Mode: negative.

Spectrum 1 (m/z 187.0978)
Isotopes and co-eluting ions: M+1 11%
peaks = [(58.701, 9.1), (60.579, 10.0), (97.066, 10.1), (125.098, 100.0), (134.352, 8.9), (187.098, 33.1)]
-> C9H16O4, seen as [M-H]-; assigned to Azelaic acid, O=C(O)CCCCCCCC(=O)O. Observed at 7.9 min. Energy setting: 77.
Candidates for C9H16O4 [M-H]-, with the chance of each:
Azelaic acid, O=C(O)CCCCCCCC(=O)O, p=0.91
other, p=0.09
Assigned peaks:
97.066 C6H9O-
125.098 C8H13O-
187.098 precursor

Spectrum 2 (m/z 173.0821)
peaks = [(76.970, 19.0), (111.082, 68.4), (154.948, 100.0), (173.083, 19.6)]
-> C8H13O4-; most likely C8H14O4 as [M-H]-. No structure assigned. The spectrum may be mixed. Observed at 7.9 min. Energy setting: 77.

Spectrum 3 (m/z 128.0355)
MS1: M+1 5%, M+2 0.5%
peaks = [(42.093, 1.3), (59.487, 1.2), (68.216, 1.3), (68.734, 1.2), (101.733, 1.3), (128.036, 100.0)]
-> Ion formula C5H6NO3-; adduct and structure open. This scan alone may not settle the call. Observed at 7.9 min. Energy setting: 77.

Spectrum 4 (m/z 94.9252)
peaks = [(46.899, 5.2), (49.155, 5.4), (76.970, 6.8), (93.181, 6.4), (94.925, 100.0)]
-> Reads as inorganic or metal-containing ion. This scan alone may not settle the call. Observed at 7.9 min. Energy setting: 77.

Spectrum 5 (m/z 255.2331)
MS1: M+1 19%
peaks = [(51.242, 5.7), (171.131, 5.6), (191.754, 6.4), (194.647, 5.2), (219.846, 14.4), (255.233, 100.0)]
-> Ion formula probably C16H31O2-. This scan alone may not settle the call. Observed at 7.9 min. Energy setting: 77.

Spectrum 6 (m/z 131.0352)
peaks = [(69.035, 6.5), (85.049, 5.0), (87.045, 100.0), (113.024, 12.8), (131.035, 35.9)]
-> [M-H]- of C5H8O4; best candidate, uncertain: Glutaric acid, O=C(O)CCCC(=O)O. The spectrum may be mixed. Observed at 7.9 min. Energy setting: 77.
Candidates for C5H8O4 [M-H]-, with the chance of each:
Glutaric acid, O=C(O)CCCC(=O)O, p=0.52
Methylsuccinic acid, CC(CC(=O)O)C(=O)O, p=0.04
2-hydroxy-2-methyl-3-oxobutanoic acid, CC(=O)C(C)(O)C(=O)O, p=0.03
other, p=0.41
Assigned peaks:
69.035 C4H5O-
87.045 C4H7O2-
113.024 C5H5O3-
131.035 precursor

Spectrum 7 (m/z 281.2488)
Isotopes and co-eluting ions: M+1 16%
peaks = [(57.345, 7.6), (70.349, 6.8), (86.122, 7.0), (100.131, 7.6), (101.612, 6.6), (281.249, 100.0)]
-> Ion formula C18H33O2-; adduct and structure open. This scan alone may not settle the call. Observed at 7.9 min. Energy setting: 77.

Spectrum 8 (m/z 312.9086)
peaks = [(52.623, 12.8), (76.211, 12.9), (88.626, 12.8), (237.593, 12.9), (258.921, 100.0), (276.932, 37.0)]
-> Reads as inorganic or metal-containing ion. This scan alone may not settle the call. Observed at 7.9 min. Energy setting: 77.

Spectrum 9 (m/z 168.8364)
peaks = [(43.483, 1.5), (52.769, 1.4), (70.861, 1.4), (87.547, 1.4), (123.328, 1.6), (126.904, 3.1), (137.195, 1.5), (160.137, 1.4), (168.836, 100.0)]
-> Reads as inorganic or metal-containing ion. This scan alone may not settle the call. Observed at 7.9 min. Energy setting: 77.

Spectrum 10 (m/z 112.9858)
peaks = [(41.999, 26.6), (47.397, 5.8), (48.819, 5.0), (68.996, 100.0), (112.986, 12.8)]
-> [M-H]- of C2HF3O2; best candidate, uncertain: Trifluoroacetic acid, O=C(O)C(F)(F)F. Class: Carboxylic acids and derivatives. Observed at 8.0 min. Energy setting: 77.
Candidates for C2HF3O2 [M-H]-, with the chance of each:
Trifluoroacetic acid, O=C(O)C(F)(F)F, p=0.64
other, p=0.36
Assigned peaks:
68.996 CF3-
112.986 precursor

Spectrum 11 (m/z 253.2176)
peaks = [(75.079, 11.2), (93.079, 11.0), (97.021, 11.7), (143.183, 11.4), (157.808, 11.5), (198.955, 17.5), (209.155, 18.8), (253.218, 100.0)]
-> Tentatively the lipid FA 16:1 (C16H30O2, [M-H]-). The spectrum may be mixed. Observed at 8.0 min. Energy setting: 77.

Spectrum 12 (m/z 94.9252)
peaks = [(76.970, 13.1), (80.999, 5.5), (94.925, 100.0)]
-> Reads as inorganic or metal-containing ion. This scan alone may not settle the call. Observed at 8.0 min. Energy setting: 77.

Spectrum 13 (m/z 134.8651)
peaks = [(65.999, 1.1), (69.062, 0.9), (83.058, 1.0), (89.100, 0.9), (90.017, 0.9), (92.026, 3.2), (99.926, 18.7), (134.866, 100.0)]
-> Reads as inorganic or metal-containing ion. This scan alone may not settle the call. The spectrum may be mixed. Observed at 8.0 min. Energy setting: 77.

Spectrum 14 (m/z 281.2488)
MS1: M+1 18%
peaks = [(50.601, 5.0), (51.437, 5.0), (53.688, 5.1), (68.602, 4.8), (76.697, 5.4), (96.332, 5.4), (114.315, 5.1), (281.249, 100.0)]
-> Ion formula C18H33O2-; adduct and structure open. This scan alone may not settle the call. Observed at 8.0 min. Energy setting: 77.

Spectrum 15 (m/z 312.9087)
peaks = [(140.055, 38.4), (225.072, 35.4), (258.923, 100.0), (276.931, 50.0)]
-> Reads as inorganic or metal-containing ion. Observed at 8.0 min. Energy setting: 77.

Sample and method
Species: Escherichia coli
Mass spectrometer: Thermo Orbitrap Exploris 240
Preparation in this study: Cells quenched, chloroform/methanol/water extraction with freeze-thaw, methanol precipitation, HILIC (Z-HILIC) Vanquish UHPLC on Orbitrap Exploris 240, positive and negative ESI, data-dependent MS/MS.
Sample: time: 0 h; dose: 4x MIC; strain: clinical isolate; material: bacterial cell pellet
Title: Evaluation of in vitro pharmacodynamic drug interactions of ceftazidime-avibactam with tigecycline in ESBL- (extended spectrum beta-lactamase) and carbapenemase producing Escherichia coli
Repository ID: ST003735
